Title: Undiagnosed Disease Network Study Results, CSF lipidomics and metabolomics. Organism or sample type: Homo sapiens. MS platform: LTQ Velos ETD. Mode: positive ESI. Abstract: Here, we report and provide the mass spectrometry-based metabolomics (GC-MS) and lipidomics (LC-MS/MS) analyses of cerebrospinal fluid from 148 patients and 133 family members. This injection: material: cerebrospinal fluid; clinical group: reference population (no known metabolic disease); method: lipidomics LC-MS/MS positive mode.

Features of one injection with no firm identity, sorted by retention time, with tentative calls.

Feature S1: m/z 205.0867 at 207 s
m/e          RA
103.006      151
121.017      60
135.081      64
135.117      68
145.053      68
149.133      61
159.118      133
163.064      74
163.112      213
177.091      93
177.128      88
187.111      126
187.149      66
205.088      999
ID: Tentative composition C12H13O3+. A better scan would help confirm this.

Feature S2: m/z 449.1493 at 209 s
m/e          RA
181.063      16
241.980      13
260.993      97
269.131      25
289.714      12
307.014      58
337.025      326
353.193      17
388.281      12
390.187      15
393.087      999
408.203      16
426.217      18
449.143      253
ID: Mass differences fit C4H8 to 393.087. Formula candidates: C24H27NaO5P+ (73% of fragment height). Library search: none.

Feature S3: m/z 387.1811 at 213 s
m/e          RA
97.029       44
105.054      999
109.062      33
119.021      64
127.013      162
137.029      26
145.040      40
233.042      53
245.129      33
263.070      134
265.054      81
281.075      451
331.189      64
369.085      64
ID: Tentative composition C22H27O6+. A better scan would help confirm this. Confidence 0.78.
Peak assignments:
  105.054 C4H9O3+
  97.029 C5H5O2+

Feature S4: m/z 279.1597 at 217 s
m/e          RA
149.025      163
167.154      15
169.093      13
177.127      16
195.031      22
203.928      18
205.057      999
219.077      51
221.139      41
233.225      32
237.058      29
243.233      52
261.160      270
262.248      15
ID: Ion formula C16H23O4+; adduct and structure open. A better scan would help confirm this. Some main peaks are unassigned, so the spectrum may be mixed.

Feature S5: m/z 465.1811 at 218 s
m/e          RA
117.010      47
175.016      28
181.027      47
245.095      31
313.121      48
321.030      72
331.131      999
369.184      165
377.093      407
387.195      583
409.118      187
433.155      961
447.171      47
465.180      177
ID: Mass differences fit CH4O to 433.155, C4H8 to 409.118. Formula candidates: C20H35O8P2+ (100% of fragment height). If right, neutral C20H34O8P2, [M+H]+. Under C20H35O8P2+: assigned ions: 447.171 C20H33O7P2+, 433.155 C19H31O7P2+, 409.118 C16H27O8P2+, 377.093 C15H23O7P2+, 369.184 C19H30O5P+, 321.030 C11H15O7P2+, 313.121 C15H22O5P+, 181.027 C5H10O5P+. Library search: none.

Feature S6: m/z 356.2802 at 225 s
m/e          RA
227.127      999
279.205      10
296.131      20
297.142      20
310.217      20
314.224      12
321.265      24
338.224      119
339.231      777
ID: Tentative composition C20H38NO4+. A better scan would help confirm this.

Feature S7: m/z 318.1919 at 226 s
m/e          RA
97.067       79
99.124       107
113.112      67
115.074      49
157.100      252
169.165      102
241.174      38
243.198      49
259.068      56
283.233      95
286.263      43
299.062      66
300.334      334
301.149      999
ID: Ion formula C15H28NO6+; adduct and structure open. A better scan would help confirm this.

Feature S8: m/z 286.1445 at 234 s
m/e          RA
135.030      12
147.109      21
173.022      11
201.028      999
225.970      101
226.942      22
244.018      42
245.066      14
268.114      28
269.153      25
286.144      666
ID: Ion formula C17H20NO3+; adduct and structure open. A better scan would help confirm this. Some main peaks are unassigned, so the spectrum may be mixed.

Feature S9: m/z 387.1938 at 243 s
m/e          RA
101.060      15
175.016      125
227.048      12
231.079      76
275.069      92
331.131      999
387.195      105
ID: Mass differences fit C4H8 to 331.131. Formula candidates: C19H32O6P+ (100% of fragment height); C24H28NaO3+ (100% of fragment height). Under C19H32O6P+: fragment formulas: 331.131 C15H24O6P+, 275.069 C11H16O6P+, 231.079 C10H16O4P+, 175.016 C6H8O4P+. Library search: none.

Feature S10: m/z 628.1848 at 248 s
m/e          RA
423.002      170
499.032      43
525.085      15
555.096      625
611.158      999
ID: Mass differences fit NH3 to 611.158. Formula candidates: C22H34N3O18+ (100% of fragment height). Under C22H34N3O18+: peaks explained: 611.158 C22H31N2O18+, 555.096 C18H23N2O18+, 499.032 C14H15N2O18+, 423.002 C8H11N2O18+. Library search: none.

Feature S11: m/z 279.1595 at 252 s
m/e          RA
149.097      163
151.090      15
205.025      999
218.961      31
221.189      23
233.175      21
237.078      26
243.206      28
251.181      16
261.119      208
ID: Ion formula C16H23O4+; adduct and structure open. A better scan would help confirm this. Some main peaks are unassigned, so the spectrum may be mixed.

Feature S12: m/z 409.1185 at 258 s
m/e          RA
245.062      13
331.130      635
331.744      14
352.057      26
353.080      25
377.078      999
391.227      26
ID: Reads as metal adduct ion. A better scan would help confirm this. Confidence 0.79.

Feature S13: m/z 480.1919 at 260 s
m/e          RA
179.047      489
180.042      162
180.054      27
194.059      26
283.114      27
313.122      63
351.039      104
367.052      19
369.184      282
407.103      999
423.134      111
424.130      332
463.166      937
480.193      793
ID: Mass differences fit NH3 to 463.166, C4H8 to 424.130. No formula scored well. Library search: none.

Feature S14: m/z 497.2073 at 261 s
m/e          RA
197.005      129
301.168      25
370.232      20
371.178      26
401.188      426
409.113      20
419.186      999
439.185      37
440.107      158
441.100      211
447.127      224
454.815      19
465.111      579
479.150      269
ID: Tentative composition C25H30ClN6O3+. A better scan would help confirm this. Some main peaks are unassigned, so the spectrum may be mixed.

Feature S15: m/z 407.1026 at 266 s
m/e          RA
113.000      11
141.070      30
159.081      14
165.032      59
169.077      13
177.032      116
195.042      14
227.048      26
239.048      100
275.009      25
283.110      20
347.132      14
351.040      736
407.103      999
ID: Tentative composition C16H25O8P2+. Confidence 0.61.
Candidates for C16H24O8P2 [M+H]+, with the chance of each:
  COP1(=O)OCC2(CO1)COP(=O)(Oc1ccc(C(C)(C)C)cc1)OC2 (in silico) (14%)
  not listed (86%)
Peak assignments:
  407.103 C16H25O8P2+ precursor
  351.040 C12H17O8P2+ (loss of C4H8)
  239.048 C11H12O4P+
  177.032 C6H10O4P+
  165.032 C5H10O4P+
  141.070 C11H9+

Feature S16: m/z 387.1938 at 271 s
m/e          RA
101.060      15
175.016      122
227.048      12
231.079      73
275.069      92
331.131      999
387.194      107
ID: Mass differences fit C4H8 to 331.131. Formula candidates: C19H32O6P+ (100% of fragment height); C24H28NaO3+ (100% of fragment height). Under C19H32O6P+: assigned ions: 331.131 C15H24O6P+, 275.069 C11H16O6P+, 231.079 C10H16O4P+, 175.016 C6H8O4P+. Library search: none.

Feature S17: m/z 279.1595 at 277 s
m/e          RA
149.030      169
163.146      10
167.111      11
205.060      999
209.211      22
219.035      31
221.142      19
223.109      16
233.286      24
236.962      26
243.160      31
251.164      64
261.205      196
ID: Ion formula C16H23O4+; adduct and structure open. A better scan would help confirm this. Some main peaks are unassigned, so the spectrum may be mixed.

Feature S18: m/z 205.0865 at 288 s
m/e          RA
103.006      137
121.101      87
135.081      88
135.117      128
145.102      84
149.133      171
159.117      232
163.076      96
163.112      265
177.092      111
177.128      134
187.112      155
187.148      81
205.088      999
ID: Tentative composition C12H13O3+. A better scan would help confirm this.

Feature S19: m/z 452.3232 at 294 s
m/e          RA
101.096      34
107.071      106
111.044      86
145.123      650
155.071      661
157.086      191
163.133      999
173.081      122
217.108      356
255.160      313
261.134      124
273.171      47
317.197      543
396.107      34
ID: Likely Bis[2-(2-butoxyethoxy)ethyl] hexandioate, CCCCOCCOCCOC(=O)CCCCC(=O)OCCOCCOCCCC (C22H42O8, [M+NH4]+). Confidence 0.72.
Candidates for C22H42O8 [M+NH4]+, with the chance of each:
  Bis[2-(2-butoxyethoxy)ethyl] hexandioate, CCCCOCCOCCOC(=O)CCCCC(=O)OCCOCCOCCCC (72%)
  bis[2-[2-(2-methylpropoxy)ethoxy]ethyl] hexanedioate, CC(C)COCCOCCOC(=O)CCCCC(=O)OCCOCCOCC(C)C (7%)
  bis[2-(2-butoxyethoxy)ethyl] 3-methylpentanedioate, CCCCOCCOCCOC(=O)CC(C)CC(=O)OCCOCCOCCCC (3%)
  not listed (18%)
Peak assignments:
  217.108 C10H17O5+
  173.081 C8H13O4+
  163.133 C8H19O3+ (*OCCOCCOCCCC)
  157.086 C8H13O3+
  155.071 C8H11O3+
  145.123 C8H17O2+ (*CCOCCOCCCC)
  111.044 C6H7O2+
  107.071 C4H11O3+

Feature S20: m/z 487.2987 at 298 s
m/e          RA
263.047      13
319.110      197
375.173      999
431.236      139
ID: [M+H]+ of C29H43O4P; best candidate, uncertain: CC(C)(C)c1cc2c(c(C(C)(C)C)c1)OP(=O)(O)Oc1c(cc(C(C)(C)C)cc1C(C)(C)C)C2. Confidence 0.54.
Candidates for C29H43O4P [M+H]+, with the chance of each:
  CC(C)(C)c1cc2c(c(C(C)(C)C)c1)OP(=O)(O)Oc1c(cc(C(C)(C)C)cc1C(C)(C)C)C2 (54%)
  CC(C)(C)c1ccc2c(C(C)(C)C)c1Cc1c(C(C)(C)C)ccc(c1C(C)(C)C)OP(=O)(O)O2 (4%)
  COP1(=O)Oc2c(cc(C(C)(C)C)cc2C(C)(C)C)-c2cc(C(C)(C)C)cc(C(C)(C)C)c2O1 (4%)
  CC(C)(C)c1cc2c(c(C(C)(C)C)c1)Cc1c(cc(C(C)(C)C)cc1C(C)(C)C)OP(=O)(O)O2 (4%)
  not listed (34%)
Peak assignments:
  431.236 C25H36O4P+ (loss of C4H8)
  375.173 C21H28O4P+
  319.110 C17H20O4P+

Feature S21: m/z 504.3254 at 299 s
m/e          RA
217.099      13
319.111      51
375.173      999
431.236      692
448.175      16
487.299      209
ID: Tentative composition C29H47NO4P+. Confidence 0.59.
Candidates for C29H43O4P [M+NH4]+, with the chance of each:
  CC(C)(C)c1cc2c(c(C(C)(C)C)c1)OP(=O)(O)Oc1c(cc(C(C)(C)C)cc1C(C)(C)C)C2 (47%)
  not listed (53%)
Peak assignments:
  487.299 C29H44O4P+ (loss of NH3)
  431.236 C25H36O4P+ (loss of C4H11N)
  375.173 C21H28O4P+
  319.111 C17H20O4P+

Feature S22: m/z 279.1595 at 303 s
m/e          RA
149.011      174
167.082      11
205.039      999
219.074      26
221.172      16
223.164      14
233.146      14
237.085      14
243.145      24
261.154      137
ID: Ion formula C16H23O4+; adduct and structure open. A better scan would help confirm this. Some main peaks are unassigned, so the spectrum may be mixed.

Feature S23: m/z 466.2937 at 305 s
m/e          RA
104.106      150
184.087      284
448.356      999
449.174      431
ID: Tentative composition C22H45NO7P+. A better scan would help confirm this. Some main peaks are unassigned, so the spectrum may be mixed.

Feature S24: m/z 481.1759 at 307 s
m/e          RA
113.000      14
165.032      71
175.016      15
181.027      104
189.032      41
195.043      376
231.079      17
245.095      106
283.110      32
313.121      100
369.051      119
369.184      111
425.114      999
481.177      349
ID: Mass differences fit C4H8 to 425.114. Formula candidates: C20H35O9P2+ (100% of fragment height); C25H31NaO6P+ (100% of fragment height). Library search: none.

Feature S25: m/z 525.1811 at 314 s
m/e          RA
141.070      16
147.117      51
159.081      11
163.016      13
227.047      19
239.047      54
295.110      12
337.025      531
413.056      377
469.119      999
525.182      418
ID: Tentative composition C25H35O8P2+. Confidence 0.67.
Candidates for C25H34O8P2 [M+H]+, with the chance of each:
  CC(C)(C)c1ccc(OP2(=O)OCC3(COP(=O)(Oc4ccccc4)OC3)CO2)c(C(C)(C)C)c1 (in silico) (13%)
  not listed (87%)
Peak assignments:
  525.182 C25H35O8P2+ precursor
  469.119 C21H27O8P2+ (loss of C4H8)
  413.056 C17H19O8P2+
  337.025 C11H15O8P2+
  239.047 C11H12O4P+
  147.117 C11H15+

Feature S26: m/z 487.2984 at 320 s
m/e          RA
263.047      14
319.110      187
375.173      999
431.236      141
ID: [M+H]+ of C29H43O4P; best candidate, uncertain: CC(C)(C)c1cc2c(c(C(C)(C)C)c1)OP(=O)(O)Oc1c(cc(C(C)(C)C)cc1C(C)(C)C)C2. Confidence 0.54.
Candidates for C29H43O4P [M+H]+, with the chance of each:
  CC(C)(C)c1cc2c(c(C(C)(C)C)c1)OP(=O)(O)Oc1c(cc(C(C)(C)C)cc1C(C)(C)C)C2 (54%)
  CC(C)(C)c1ccc2c(C(C)(C)C)c1Cc1c(C(C)(C)C)ccc(c1C(C)(C)C)OP(=O)(O)O2 (4%)
  COP1(=O)Oc2c(cc(C(C)(C)C)cc2C(C)(C)C)-c2cc(C(C)(C)C)cc(C(C)(C)C)c2O1 (4%)
  CC(C)(C)c1cc2c(c(C(C)(C)C)c1)Cc1c(cc(C(C)(C)C)cc1C(C)(C)C)OP(=O)(O)O2 (4%)
  not listed (34%)
Peak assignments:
  431.236 C25H36O4P+ (loss of C4H8)
  375.173 C21H28O4P+
  319.110 C17H20O4P+

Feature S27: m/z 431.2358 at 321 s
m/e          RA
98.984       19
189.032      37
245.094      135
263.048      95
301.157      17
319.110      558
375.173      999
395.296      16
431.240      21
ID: Mass differences fit C4H8 to 375.173. Formula candidates: C25H36O4P+ (96% of fragment height). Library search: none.

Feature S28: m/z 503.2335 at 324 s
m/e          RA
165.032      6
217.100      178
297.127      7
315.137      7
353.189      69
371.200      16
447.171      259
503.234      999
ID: Mass differences fit C4H8 to 447.171. Formula candidates: C24H41O7P2+ (100% of fragment height). If right, neutral C24H40O7P2, [M+H]+. Under C24H41O7P2+: peaks explained: 447.171 C20H33O7P2+, 353.189 C19H30O4P+, 217.100 C10H18O3P+. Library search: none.

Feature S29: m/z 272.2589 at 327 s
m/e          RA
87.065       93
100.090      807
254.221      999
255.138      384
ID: Ion formula C16H34NO2+; adduct and structure open.
